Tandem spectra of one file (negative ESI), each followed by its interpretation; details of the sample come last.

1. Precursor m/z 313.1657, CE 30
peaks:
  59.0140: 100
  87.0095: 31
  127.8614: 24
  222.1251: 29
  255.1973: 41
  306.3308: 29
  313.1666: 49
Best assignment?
Ion formula probably C16H25O6-. The spectrum may be mixed. Eluted at 18.1 min.
Fragment ions: 59.0140 C2H3O2-; 87.0095 C3H3O3-; 313.1666 C16H25O6- precursor

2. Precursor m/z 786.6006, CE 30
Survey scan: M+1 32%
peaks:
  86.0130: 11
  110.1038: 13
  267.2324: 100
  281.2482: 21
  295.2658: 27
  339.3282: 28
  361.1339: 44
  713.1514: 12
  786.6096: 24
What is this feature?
Ion formula probably C44H85NO8P-. This scan alone may not settle the call. Eluted at 18.1 min.

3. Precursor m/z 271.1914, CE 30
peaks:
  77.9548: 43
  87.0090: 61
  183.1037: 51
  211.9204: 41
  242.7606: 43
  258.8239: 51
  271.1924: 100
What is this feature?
Ion formula probably C15H27O4-. This scan alone may not settle the call. The spectrum may be mixed. Eluted at 18.1 min.

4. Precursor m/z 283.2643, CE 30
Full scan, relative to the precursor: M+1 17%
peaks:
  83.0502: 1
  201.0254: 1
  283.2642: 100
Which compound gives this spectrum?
Ion formula probably C18H35O2-. This scan alone may not settle the call. Eluted at 18.1 min.

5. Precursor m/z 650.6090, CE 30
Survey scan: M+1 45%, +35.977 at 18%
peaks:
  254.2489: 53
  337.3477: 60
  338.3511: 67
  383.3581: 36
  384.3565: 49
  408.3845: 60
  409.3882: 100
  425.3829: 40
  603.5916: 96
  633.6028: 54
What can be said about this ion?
Ion formula C41H80NO4-; adduct and structure open. Eluted at 18.1 min.

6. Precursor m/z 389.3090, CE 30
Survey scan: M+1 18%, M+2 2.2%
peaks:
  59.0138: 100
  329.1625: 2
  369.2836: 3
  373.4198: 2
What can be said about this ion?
Ion formula probably C22H45O3S-. This scan alone may not settle the call. Eluted at 18.1 min.
Fragment ions: 59.0138 C2H3O2-

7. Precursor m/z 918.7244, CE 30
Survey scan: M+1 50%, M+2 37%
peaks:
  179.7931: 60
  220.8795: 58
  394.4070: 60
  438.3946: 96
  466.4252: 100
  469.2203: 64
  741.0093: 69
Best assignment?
Ion formula C51H100NO12-; adduct and structure open. This scan alone may not settle the call. Eluted at 18.1 min.

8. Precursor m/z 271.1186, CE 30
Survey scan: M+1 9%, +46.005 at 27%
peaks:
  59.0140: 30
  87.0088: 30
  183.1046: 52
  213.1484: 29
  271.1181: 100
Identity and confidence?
Ion formula probably C13H19O6-. This scan alone may not settle the call. Eluted at 18.1 min.

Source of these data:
Organism: Caenorhabditis elegans
MS platform: Thermo Orbitrap ID-X Tribrid
Time: day 1 adult
Material: whole worms (day 1 adults)
Method: negative mode lipidomics, C18
Genotype: wild type
Medium: NGM plates with OP50, 51 mM NaCl
Sample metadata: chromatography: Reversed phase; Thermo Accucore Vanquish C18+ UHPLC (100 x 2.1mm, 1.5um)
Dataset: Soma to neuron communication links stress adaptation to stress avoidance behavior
